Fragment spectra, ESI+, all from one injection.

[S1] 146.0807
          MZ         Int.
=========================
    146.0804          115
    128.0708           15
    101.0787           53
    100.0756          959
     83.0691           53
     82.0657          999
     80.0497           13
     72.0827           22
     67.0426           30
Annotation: Tentatively CN1CC(O)CC1C(=O)O (C6H11NO3, [M+H]+). Class: Carboxylic acids and derivatives. (p = 0.62). Retention time: 0.3 min.
Peak formulas, by exact mass: 146.0804 precursor; 100.0756 C5H10NO+ (CH2O2 lost); 82.0657 C5H8N+ (CH2O2 + H2O lost)
Possible structures for C6H11NO3 [M+H]+ (probability): CN1CC(O)CC1C(=O)O: 0.62; O=C(O)C1CCC(O)CN1: 0.07; (4-hydroxy-1-methylpyrrolidin-2-yl) formate, CN1CC(O)CC1OC=O: 0.04; something else: 0.27

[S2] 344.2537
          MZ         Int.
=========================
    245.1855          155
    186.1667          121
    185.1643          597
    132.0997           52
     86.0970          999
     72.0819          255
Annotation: [M+H]+ of C17H33N3O4; a weak lead is Val-Leu-Ile, CCC(C)C(NC(=O)C(CC(C)C)NC(=O)C(N)C(C)C)C(=O)O or something close to it. (p = 0.52). Retention time: 3.6 min.
Peak formulas, by exact mass: 245.1855 C12H25N2O3+ (C5H9NO lost); 185.1643 C10H21N2O+ (C7H13NO3 lost); 86.0970 C5H12N+
Possible structures for C17H33N3O4 [M+H]+ (probability): Val-Ile-Ile, CCC(C)C(NC(=O)C(NC(=O)C(N)C(C)C)C(C)CC)C(=O)O: 0.06; Val-Ile-Leu, CCC(C)C(NC(=O)C(N)C(C)C)C(=O)NC(CC(C)C)C(=O)O: 0.04; Val-Leu-Ile, CCC(C)C(NC(=O)C(CC(C)C)NC(=O)C(N)C(C)C)C(=O)O: 0.03; something else: 0.87

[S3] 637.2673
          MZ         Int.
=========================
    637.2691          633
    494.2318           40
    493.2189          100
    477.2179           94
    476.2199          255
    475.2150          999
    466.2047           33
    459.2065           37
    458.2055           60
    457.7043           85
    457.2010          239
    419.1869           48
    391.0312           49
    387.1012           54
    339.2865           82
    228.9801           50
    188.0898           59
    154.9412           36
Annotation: Losses from the precursor: C6H10O5 to 475.2150, C6H12O6 to 457.2010. Formula: undetermined. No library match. Retention time: 7.0 min.

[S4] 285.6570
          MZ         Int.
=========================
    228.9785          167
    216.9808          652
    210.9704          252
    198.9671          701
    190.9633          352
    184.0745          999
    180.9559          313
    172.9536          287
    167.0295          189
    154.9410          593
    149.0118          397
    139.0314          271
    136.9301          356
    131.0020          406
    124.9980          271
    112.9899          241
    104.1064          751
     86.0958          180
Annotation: Formula: undetermined. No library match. Retention time: 7.0 min.

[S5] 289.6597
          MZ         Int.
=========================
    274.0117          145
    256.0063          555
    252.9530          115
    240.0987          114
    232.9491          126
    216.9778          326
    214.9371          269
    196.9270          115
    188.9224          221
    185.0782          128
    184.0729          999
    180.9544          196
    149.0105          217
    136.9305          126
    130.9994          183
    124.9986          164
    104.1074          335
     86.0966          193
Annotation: By mass alone: 86.0966 C5H12N+. Formula: undetermined. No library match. Retention time: 7.2 min.

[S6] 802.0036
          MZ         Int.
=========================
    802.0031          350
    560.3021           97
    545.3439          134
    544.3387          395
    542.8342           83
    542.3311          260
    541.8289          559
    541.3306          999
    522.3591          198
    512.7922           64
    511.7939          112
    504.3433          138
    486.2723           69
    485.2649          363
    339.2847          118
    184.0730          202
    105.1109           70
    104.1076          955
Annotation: By mass alone: 104.1076 C5H14NO+. Often a marker: 104.1076 (choline); isomers are possible. Formula: undetermined. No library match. Retention time: 7.2 min.

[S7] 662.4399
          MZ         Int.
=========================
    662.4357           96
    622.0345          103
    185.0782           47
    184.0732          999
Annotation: Probably PS O-28:2, C34H64NO9P, as [M+H]+. (p = 0.74). Retention time: 8.0 min.
Peak formulas, by exact mass: 662.4357 precursor; 184.0732 C5H15NO4P+

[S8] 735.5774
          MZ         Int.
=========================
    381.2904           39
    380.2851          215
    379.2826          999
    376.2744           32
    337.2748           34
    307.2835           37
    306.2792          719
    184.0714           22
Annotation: Ion formula probably C42H80NaO8+. (p = 0.79). Retention time: 8.6 min.

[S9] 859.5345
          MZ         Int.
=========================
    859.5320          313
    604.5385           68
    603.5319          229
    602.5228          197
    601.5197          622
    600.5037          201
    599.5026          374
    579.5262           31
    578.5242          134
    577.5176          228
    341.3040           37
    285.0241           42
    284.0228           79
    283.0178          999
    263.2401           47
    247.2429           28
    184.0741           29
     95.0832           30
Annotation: Ion formula probably C45H80O13P+. Class: Glycerophospholipids. This scan alone may not settle the call. (p = 0.88). Retention time: 8.7 min.
Peak formulas, by exact mass: 859.5320 precursor; 603.5319 C39H71O4+; 601.5197 C39H69O4+; 599.5026 C39H67O4+; 577.5176 C37H69O4+

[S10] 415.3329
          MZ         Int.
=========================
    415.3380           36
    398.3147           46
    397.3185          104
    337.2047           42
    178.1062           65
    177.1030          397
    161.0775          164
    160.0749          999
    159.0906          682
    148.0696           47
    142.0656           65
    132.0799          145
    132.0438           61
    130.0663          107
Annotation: [M+H]+ of C26H42N2O2; a weak lead is C16 0 N-Acyl Serotonin, CCCCCCCCCCCCCCCC(=O)NCCc1c[nH]c2ccc(O)cc12 or something close to it. Class: Indoles and derivatives. (p = 0.54). Retention time: 9.0 min.
Peak formulas, by exact mass: 397.3185 C26H41N2O+ (H2O lost); 177.1030 C10H13N2O+; 160.0749 C10H10NO+; 159.0906 C10H11N2+; 142.0656 C10H8N+; 132.0799 C9H10N+; 132.0438 C8H6NO+
Possible structures for C26H42N2O2 [M+H]+ (probability): C16 0 N-Acyl Serotonin, CCCCCCCCCCCCCCCC(=O)NCCc1c[nH]c2ccc(O)cc12: 0.54; N-[2-(1-hydroxyindol-3-yl)ethyl]hexadecanamide, CCCCCCCCCCCCCCCC(=O)NCCc1cn(O)c2ccccc12: 0.06; something else: 0.40

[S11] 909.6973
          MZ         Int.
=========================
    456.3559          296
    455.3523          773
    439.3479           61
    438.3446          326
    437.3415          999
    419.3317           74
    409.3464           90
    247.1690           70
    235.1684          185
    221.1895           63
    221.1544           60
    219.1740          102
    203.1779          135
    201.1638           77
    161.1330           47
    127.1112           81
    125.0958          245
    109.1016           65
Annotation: Ion formula probably C60H93O6+. (p = 0.72). Retention time: 9.3 min.
Peak formulas, by exact mass: 455.3523 C30H47O3+; 437.3415 C30H45O2+; 419.3317 C30H43O+; 409.3464 C29H45O+; 247.1690 C16H23O2+; 235.1684 C15H23O2+; 221.1895 C15H25O+; 221.1544 C14H21O2+; 219.1740 C15H23O+; 203.1779 C15H23+; 201.1638 C15H21+; 161.1330 C12H17+; 127.1112 C8H15O+; 125.0958 C8H13O+; 109.1016 C8H13+

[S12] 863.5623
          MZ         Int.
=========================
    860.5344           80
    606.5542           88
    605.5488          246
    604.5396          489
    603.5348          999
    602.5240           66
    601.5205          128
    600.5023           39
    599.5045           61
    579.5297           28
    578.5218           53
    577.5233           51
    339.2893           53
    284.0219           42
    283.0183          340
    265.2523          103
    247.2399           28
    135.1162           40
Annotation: C45H84O13P+; most likely C45H83O13P as [M+H]+. No structure assigned. (p = 0.81). Retention time: 9.4 min.
Peak formulas, by exact mass: 605.5488 C39H73O4+; 603.5348 C39H71O4+; 601.5205 C39H69O4+; 599.5045 C39H67O4+; 339.2893 C21H39O3+; 265.2523 C18H33O+

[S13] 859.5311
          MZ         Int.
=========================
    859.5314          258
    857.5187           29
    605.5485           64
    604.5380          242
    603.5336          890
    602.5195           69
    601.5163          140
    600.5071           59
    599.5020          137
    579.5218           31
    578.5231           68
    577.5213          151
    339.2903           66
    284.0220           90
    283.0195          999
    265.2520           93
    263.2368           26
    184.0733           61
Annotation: Ion formula probably C43H81NaO13P+. (p = 0.54). Retention time: 9.4 min.
Peak formulas, by exact mass: 859.5314 precursor; 577.5213 C37H69O4+; 339.2903 C21H39O3+; 265.2520 C18H33O+

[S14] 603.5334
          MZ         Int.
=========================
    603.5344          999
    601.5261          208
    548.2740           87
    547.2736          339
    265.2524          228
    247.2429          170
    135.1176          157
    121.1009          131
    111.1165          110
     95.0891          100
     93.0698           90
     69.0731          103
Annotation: Ion formula probably C39H71O4+. (p = 0.81). Retention time: 9.5 min.
Peak formulas, by exact mass: 603.5344 precursor; 265.2524 C18H33O+; 247.2429 C18H31+; 135.1176 C10H15+; 121.1009 C9H13+; 111.1165 C8H15+; 93.0698 C7H9+

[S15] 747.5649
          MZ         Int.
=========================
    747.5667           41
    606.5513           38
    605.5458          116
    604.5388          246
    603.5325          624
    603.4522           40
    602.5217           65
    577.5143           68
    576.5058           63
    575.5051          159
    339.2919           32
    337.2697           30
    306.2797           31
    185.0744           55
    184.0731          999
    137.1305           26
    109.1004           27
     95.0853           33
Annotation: Ion formula probably C40H80N2O8P+. Another ion of the same compound would help confirm this. (p = 0.72). Retention time: 9.5 min.
Peak formulas, by exact mass: 747.5667 precursor; 575.5051 C37H67O4+ (C3H13N2O4P lost); 184.0731 C5H15NO4P+

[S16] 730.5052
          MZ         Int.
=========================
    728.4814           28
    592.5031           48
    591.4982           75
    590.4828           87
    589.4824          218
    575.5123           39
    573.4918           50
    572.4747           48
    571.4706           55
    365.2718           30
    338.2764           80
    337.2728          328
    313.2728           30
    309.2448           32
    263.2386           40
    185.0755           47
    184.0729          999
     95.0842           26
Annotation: Ion formula probably C39H73NO9P+. (p = 0.75). Retention time: 9.9 min.
Peak formulas, by exact mass: 591.4982 C37H67O5+ (C2H6NO4P lost); 589.4824 C37H65O5+ (C2H8NO4P lost); 571.4706 C37H63O4+ (C2H10NO5P lost); 337.2728 C21H37O3+; 184.0729 C5H15NO4P+

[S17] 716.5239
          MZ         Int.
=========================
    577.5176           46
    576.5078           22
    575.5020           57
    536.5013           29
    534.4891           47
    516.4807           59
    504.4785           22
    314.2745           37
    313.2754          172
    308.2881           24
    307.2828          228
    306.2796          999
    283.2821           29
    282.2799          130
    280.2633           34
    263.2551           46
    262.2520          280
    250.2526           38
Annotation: [M+H]+ of C39H74NO8P; a weak lead is LNAPE 16:0/N-18:2, CCCCCC=CCC=CCCCCCCCC(=O)NCCOP(=O)(O)OCC(O)COC(=O)CCCCCCCCCCCCCCC or something close to it. (p = 0.66). Retention time: 10.2 min.
Peak formulas, by exact mass: 577.5176 C37H69O4+ (C2H6NO4P lost); 575.5020 C37H67O4+ (C2H8NO4P lost); 534.4891 C34H64NO3+ (C5H11O5P lost); 313.2754 C22H35N+•; 306.2796 C20H36NO+; 282.2799 C18H36NO+; 262.2520 C18H32N+
Possible structures for C39H74NO8P [M+H]+ (probability): LNAPE 16:0/N-18:2, CCCCCC=CCC=CCCCCCCCC(=O)NCCOP(=O)(O)OCC(O)COC(=O)CCCCCCCCCCCCCCC: 0.66; CCCCCC=CCC=CCCCCCCCC(=O)NCCOP(=O)(O)OCC(COCCCCCCCCCCCCCC)OC(C)=O: 0.08; CCCCCC=CCC=CCCCCCCCC(=O)NCCOP(=O)(O)OCC(COCCCCCCCCCCC(C)C)OC(=O)CC: 0.04; something else: 0.22

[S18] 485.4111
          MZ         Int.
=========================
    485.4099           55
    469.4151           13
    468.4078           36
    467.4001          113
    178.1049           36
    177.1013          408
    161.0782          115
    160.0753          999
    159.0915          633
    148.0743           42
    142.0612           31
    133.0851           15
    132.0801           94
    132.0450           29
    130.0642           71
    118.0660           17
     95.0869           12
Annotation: [M+H]+ of C31H52N2O2; probably N-[2-(5-hydroxy-1H-indol-3-yl)ethyl]henicosanamide, CCCCCCCCCCCCCCCCCCCCC(=O)NCCc1c[nH]c2ccc(O)cc12 or a near isomer. Class: Indoles and derivatives. (p = 0.76). Retention time: 10.4 min.
Peak formulas, by exact mass: 485.4099 precursor; 467.4001 C31H51N2O+ (H2O lost); 177.1013 C10H13N2O+; 160.0753 C10H10NO+; 159.0915 C10H11N2+; 148.0743 C9H10NO+; 132.0801 C9H10N+; 130.0642 C9H8N+
Possible structures for C31H52N2O2 [M+H]+ (probability): N-[2-(5-hydroxy-1H-indol-3-yl)ethyl]henicosanamide, CCCCCCCCCCCCCCCCCCCCC(=O)NCCc1c[nH]c2ccc(O)cc12: 0.76; something else: 0.24

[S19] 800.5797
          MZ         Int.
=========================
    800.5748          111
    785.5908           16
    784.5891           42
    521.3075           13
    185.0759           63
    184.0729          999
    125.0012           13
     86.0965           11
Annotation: Probably PC 36:3;O, C44H82NO9P, as [M+H]+. (p = 0.87). Retention time: 10.5 min.
Peak formulas, by exact mass: 800.5748 precursor; 184.0729 C5H15NO4P+

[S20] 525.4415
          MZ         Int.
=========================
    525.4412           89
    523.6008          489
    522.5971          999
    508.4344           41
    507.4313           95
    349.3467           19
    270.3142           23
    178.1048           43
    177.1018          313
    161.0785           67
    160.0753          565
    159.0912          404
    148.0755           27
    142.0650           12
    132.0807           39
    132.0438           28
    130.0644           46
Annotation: C34H57N2O2+; most likely C34H56N2O2 as [M+H]+. No structure assigned. Some main peaks are unassigned, so the spectrum may be mixed. Retention time: 10.7 min.

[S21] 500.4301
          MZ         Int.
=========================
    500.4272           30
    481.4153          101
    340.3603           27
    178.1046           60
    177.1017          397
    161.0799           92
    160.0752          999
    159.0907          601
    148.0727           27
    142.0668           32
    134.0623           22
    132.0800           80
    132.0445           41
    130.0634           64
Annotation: By mass alone: 159.0907 C10H11N2+, 132.0800 C9H10N+. Often a marker: 159.0907 (tryptophan immonium); isomers are possible. Formula: undetermined. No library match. Retention time: 10.8 min.

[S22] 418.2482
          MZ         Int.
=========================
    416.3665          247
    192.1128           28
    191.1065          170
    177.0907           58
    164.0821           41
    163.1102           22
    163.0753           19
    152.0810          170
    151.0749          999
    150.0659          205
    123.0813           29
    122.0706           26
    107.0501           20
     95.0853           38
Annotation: Candidate ion formulas, none certain: C26H32N3O2+ 0.36. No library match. Retention time: 10.8 min.

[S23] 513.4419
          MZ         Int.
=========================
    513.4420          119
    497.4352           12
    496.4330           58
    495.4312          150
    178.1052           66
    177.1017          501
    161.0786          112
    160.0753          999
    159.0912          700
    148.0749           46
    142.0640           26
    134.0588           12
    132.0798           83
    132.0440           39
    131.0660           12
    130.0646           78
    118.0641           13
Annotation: [M+H]+ of C33H56N2O2; probably N-[2-(5-hydroxy-1H-indol-3-yl)ethyl]tricosanamide, CCCCCCCCCCCCCCCCCCCCCCC(=O)NCCc1c[nH]c2ccc(O)cc12 or a near isomer. (p = 0.73). Retention time: 10.9 min.
Peak formulas, by exact mass: 513.4420 precursor; 495.4312 C33H55N2O+ (H2O lost); 177.1017 C10H13N2O+; 160.0753 C10H10NO+; 159.0912 C10H11N2+; 148.0749 C9H10NO+; 132.0798 C9H10N+; 130.0646 C9H8N+
Possible structures for C33H56N2O2 [M+H]+ (probability): N-[2-(5-hydroxy-1H-indol-3-yl)ethyl]tricosanamide, CCCCCCCCCCCCCCCCCCCCCCC(=O)NCCc1c[nH]c2ccc(O)cc12: 0.73; something else: 0.27

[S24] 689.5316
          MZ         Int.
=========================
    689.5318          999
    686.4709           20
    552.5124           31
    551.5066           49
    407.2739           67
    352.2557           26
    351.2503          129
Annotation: Ion formula probably C40H74NaO7+. Retention time: 11.0 min.
Peak formulas, by exact mass: 689.5318 precursor; 407.2739 C22H40NaO5+

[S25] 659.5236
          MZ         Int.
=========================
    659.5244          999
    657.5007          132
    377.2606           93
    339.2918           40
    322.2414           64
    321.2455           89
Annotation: Composition C39H72NaO6+; not identified further. This scan alone may not settle the call. Retention time: 11.0 min.

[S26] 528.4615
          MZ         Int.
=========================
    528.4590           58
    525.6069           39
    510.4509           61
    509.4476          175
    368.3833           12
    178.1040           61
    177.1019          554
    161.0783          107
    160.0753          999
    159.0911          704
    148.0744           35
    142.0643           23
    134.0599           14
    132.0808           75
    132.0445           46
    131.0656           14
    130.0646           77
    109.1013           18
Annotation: [M+H]+ of C34H58N2O2; a weak lead is N-lignoceroyl-5-hydroxytryptamide, CCCCCCCCCCCCCCCCCCCCCCCC(=O)NCCc1c[nH]c2ccc(O)cc12 or something close to it. The selected precursor is its M+1 isotope peak. (p = 0.69). Retention time: 11.2 min.

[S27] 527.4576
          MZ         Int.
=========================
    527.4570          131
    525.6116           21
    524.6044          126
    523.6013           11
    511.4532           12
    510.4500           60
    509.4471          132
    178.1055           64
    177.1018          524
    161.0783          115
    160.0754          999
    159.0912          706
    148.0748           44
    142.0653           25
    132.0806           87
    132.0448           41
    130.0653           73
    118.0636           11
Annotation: [M+H]+ of C34H58N2O2; probably N-lignoceroyl-5-hydroxytryptamide, CCCCCCCCCCCCCCCCCCCCCCCC(=O)NCCc1c[nH]c2ccc(O)cc12 or a near isomer. Class: Indoles and derivatives. (p = 0.79). Retention time: 11.2 min.
Peak formulas, by exact mass: 527.4570 precursor; 509.4471 C34H57N2O+ (H2O lost); 177.1018 C10H13N2O+; 160.0754 C10H10NO+; 159.0912 C10H11N2+; 148.0748 C9H10NO+; 132.0806 C9H10N+; 132.0448 C8H6NO+; 130.0653 C9H8N+
Possible structures for C34H58N2O2 [M+H]+ (probability): N-lignoceroyl-5-hydroxytryptamide, CCCCCCCCCCCCCCCCCCCCCCCC(=O)NCCc1c[nH]c2ccc(O)cc12: 0.79; something else: 0.21

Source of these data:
Source given for the study: food metagenome
Instrument: maXis
Preparation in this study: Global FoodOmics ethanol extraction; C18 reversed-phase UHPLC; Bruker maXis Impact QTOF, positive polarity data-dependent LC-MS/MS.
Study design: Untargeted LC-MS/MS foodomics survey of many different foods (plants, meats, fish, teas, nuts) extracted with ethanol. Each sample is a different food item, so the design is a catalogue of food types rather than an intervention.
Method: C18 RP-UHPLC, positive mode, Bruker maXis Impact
Setting: food
Extract: ethanol
Material: Wonderful Roasted and Salted Pistachios
Food type: Pistachio_nuts
Data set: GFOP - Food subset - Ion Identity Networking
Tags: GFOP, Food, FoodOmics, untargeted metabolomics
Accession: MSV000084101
